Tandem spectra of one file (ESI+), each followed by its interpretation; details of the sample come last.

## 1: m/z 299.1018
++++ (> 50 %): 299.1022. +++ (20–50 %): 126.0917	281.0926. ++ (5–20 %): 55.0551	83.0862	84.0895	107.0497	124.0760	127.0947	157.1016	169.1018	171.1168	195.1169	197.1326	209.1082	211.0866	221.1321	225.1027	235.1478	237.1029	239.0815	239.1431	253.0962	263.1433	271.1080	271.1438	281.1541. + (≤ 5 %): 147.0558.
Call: Ion formula probably C16H15N2O4+. This ion alone may not settle the call. Observed at 3.4 min.
Fragment ions: 55.0551: C4H7+ | 107.0497: C7H7O+ | 124.0760: C7H10NO+ | 147.0558: C8H7N2O+ | 157.1016: C12H13+ | 169.1018: C13H13+ | 171.1168: C13H15+ | 195.1169: C15H15+ | 209.1082: C14H13N2+ | 211.0866: C13H11N2O+ | 225.1027: C14H13N2O+ | 237.1029: C15H13N2O+ | 239.0815: C14H11N2O2+ | 271.1080: C15H15N2O3+ | 281.0926: C16H13N2O3+ | 299.1022: precursor

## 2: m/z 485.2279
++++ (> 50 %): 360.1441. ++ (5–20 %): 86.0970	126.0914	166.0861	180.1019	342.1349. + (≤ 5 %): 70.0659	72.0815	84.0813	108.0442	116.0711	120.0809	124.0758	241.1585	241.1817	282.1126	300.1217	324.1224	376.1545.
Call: Ranked ion formulas (unconfirmed): C26H33N2O7+ 0.65. If right, neutral C26H32N2O7, [M+H]+. Under C26H33N2O7+: main product ions: 360.1441 C19H22NO6+, 342.1349 C19H20NO5+, 180.1019 C10H14NO2+, 166.0861 C9H12NO2+, 126.0914 C7H12NO+, 124.0758 C7H10NO+, 86.0970 C5H12N+, 84.0813 C5H10N+. Observed at 3.4 min.

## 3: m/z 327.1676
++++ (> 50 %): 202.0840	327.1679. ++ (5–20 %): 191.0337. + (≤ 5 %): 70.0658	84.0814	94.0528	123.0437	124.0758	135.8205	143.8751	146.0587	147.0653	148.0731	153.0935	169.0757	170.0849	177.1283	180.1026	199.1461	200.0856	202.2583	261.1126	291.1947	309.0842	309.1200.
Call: Likely formula C17H24N2O3 ([M+Na]+, ion C17H24N2NaO3+). Observed at 3.5 min.
Fragment ions: 146.0587: C7H9NNaO+ | 148.0731: C7H11NNaO+ | 180.1026: C10H14NO2+ | 202.0840: C10H13NNaO2+ | 327.1679: precursor

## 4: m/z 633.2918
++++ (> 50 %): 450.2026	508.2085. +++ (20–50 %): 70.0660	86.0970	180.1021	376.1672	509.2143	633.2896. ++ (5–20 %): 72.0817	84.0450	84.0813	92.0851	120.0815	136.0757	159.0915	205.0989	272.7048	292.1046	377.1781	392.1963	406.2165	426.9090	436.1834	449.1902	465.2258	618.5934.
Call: Low-mass fragments fit 159.0915 C10H11N2+, 136.0757 C8H10NO+, 120.0815 C8H10N+, 86.0970 C5H12N+, 84.0813 C5H10N+, 84.0450 C4H6NO+. Often a marker: 86.0970 (leucine or isoleucine immonium); isomers are possible. Observed at 3.3 min.

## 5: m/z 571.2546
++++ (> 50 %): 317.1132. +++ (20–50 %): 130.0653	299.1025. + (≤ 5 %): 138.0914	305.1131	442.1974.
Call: Likely formula C32H34N4O6 ([M+H]+, ion C32H35N4O6+). Observed at 3.4 min.
Fragment ions: 130.0653: C9H8N+ | 299.1025: C16H15N2O4+ | 317.1132: C16H17N2O5+

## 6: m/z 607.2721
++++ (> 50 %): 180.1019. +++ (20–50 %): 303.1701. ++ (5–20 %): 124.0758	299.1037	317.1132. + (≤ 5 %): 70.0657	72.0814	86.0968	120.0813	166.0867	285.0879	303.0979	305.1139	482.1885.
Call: Low-mass fragments fit 124.0758 C7H10NO+. Observed at 3.4 min.

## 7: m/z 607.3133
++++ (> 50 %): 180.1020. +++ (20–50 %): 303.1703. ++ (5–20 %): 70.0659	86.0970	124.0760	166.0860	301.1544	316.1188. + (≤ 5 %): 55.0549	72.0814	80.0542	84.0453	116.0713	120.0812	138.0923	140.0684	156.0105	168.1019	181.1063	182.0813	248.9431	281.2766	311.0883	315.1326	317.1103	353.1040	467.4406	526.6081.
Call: Likely formula C33H42N4O7 ([M+H]+, ion C33H43N4O7+). Likely class: Tetrapyrroles and derivatives. Observed at 3.5 min.
Fragment ions: 70.0659: C4H8N+ | 72.0814: C4H10N+ | 86.0970: C5H12N+ | 120.0812: C8H10N+ | 124.0760: C7H10NO+ | 166.0860: C9H12NO2+ | 180.1020: C10H14NO2+ | 301.1544: C17H21N2O3+ | 303.1703: C17H23N2O3+ | 316.1188: C17H18NO5+

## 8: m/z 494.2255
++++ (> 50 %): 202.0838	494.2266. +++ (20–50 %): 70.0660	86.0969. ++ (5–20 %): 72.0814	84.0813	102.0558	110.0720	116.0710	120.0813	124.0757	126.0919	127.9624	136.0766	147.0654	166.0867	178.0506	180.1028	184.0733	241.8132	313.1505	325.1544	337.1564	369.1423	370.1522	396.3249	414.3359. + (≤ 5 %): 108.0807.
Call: Ranked ion formulas (unconfirmed): C25H33N3NaO6+ 0.09. Low-mass fragments fit 166.0867 C9H12NO2+, 147.0654 C6H11O4+, 126.0919 C7H12NO+, 124.0757 C7H10NO+, 120.0813 C8H10N+, 116.0710 C5H10NO2+, 86.0969 C5H12N+, 84.0813 C5H10N+, 72.0814 C4H10N+. Observed at 3.3 min.

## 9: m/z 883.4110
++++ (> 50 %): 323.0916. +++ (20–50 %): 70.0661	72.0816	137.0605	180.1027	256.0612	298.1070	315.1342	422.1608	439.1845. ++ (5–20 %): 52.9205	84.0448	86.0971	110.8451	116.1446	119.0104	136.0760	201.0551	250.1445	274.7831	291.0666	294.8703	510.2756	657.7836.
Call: Low-mass fragments fit 137.0605 C8H9O2+, 136.0760 C8H10NO+, 86.0971 C5H12N+, 84.0448 C4H6NO+. Often a marker: 86.0971 (leucine or isoleucine immonium); isomers are possible. Observed at 3.5 min.

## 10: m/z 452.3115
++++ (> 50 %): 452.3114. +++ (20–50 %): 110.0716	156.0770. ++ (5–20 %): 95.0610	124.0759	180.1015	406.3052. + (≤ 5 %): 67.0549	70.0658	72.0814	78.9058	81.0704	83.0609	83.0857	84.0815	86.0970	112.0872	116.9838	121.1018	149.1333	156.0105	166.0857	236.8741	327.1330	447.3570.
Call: Likely formula C24H41N3O5 ([M+H]+, ion C24H42N3O5+). Likely class: Carboxylic acids and derivatives. Observed at 3.5 min.
Fragment ions: 67.0549: C5H7+ | 70.0658: C4H8N+ | 72.0814: C4H10N+ | 81.0704: C6H9+ | 83.0609: C4H7N2+ | 83.0857: C6H11+ | 84.0815: C5H10N+ | 86.0970: C5H12N+ | 95.0610: C5H7N2+ | 110.0716: C5H8N3+ | 112.0872: C5H10N3+ | 121.1018: C9H13+ | 124.0759: C7H10NO+ | 149.1333: C11H17+ | 156.0770: C6H10N3O2+ | 180.1015: C10H14NO2+ | 452.3114: precursor
Candidates for C24H41N3O5 [M+H]+, with the chance of each: 0.12 O=C(O)CCCCCCCCCCCCCCCCC(=O)NC(Cc1cnc[nH]1)C(=O)O (in silico) | 0.04 O=C(CCCCCCCC1OC1CCCCCCCCO)NC(Cc1cnc[nH]1)C(=O)O (in silico) | 0.84 not listed

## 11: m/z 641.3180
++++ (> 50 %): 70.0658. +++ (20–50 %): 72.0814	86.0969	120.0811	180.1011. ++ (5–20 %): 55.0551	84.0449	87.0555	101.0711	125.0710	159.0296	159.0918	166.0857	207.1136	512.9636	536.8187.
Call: Low-mass fragments fit 159.0918 C10H11N2+, 125.0710 C6H9N2O+, 120.0811 C8H10N+, 101.0711 C4H9N2O+, 87.0555 C3H7N2O+, 86.0969 C5H12N+, 84.0449 C4H6NO+, 72.0814 C4H10N+. Often a marker: 120.0811 (phenylalanine immonium), 86.0969 (leucine or isoleucine immonium); isomers are possible. Observed at 3.5 min.

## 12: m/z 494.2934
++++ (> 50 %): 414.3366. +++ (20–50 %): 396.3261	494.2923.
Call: Ion formula probably C27H44NO5S+. Observed at 3.5 min.
Fragment ions: 396.3261: C27H42NO+ | 414.3366: C27H44NO2+ | 494.2923: precursor

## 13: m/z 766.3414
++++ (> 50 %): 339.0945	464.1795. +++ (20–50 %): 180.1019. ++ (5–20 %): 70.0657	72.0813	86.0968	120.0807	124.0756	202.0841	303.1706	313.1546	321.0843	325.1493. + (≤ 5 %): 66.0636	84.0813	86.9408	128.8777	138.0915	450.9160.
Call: Low-mass fragments fit 124.0756 C7H10NO+, 120.0807 C8H10N+, 86.0968 C5H12N+, 72.0813 C4H10N+, 70.0657 C4H8N+. Often a marker: 86.0968 (leucine or isoleucine immonium); isomers are possible. Observed at 3.3 min.

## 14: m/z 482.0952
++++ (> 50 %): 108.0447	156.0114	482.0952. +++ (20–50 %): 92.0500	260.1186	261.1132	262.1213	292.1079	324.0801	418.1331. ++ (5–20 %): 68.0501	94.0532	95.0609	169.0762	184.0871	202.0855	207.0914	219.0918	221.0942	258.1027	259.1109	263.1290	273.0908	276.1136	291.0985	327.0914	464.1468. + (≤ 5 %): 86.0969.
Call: Likely formula C22H19N5O4S2 ([M+H]+, ion C22H20N5O4S2+). This scan alone may not settle the call. Observed at 3.5 min.
Fragment ions: 68.0501: C4H6N+ | 92.0500: C6H6N+ | 95.0609: C5H7N2+ | 108.0447: C6H6NO+ | 156.0114: C6H6NO2S+ | 327.0914: C16H15N4O2S+ | 418.1331: C22H20N5O2S+ | 482.0952: precursor
Candidates for C22H19N5O4S2 [M+H]+, with the chance of each: 0.33 O=S(=O)(Nc1ccccn1)c1ccc(Nc2ccc(S(=O)(=O)Nc3ccccn3)cc2)cc1 | 0.67 not listed

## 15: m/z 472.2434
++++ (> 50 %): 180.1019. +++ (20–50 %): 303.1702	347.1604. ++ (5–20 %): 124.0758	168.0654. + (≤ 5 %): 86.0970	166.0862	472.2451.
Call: Ion formula probably C25H34N3O6+. This scan alone may not settle the call. Observed at 3.4 min.
Fragment ions: 124.0758: C7H10NO+ | 168.0654: C8H10NO3+ | 180.1019: C10H14NO2+ | 303.1702: C17H23N2O3+ | 347.1604: C18H23N2O5+ | 472.2451: precursor

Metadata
Organism or sample type: Homo sapiens
MS platform: Q Exactive
Method: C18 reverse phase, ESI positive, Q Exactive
Extract: methanol-water (1:1)
Material: feces
Time: visit T1
Clinical group: rheumatoid arthritis
Treatment: anti-inflammatory diet
Data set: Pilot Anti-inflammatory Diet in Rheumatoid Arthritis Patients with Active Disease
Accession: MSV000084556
